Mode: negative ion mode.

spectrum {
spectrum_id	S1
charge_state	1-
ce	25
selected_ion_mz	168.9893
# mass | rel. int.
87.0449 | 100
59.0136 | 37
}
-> No formula scored well. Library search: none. Retention time: 11.0 min.

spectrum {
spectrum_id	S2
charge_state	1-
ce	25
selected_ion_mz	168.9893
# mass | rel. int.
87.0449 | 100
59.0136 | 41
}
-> No formula scored well. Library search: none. Retention time: 11.0 min.

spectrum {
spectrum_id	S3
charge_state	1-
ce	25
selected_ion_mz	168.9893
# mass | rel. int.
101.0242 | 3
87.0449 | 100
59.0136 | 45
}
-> No formula scored well. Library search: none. Retention time: 11.0 min.

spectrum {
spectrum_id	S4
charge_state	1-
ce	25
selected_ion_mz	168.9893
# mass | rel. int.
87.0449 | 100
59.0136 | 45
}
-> No formula scored well. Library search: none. Retention time: 11.0 min.

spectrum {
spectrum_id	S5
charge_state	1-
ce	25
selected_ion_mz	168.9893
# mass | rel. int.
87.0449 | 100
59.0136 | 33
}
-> No formula scored well. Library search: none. Retention time: 11.0 min.

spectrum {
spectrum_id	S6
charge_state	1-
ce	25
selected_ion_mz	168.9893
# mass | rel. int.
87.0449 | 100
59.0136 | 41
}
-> No formula scored well. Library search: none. Retention time: 11.0 min.

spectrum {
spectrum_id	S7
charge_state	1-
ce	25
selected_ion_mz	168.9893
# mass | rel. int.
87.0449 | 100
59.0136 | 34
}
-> No formula scored well. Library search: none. Retention time: 11.0 min.

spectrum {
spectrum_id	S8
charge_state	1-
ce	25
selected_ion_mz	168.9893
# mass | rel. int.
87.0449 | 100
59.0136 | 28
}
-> No formula scored well. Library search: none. Retention time: 11.0 min.

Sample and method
Mass spectrometer: Thermo Scientific Orbitrap Fusion
Sample: run type: blank
Study: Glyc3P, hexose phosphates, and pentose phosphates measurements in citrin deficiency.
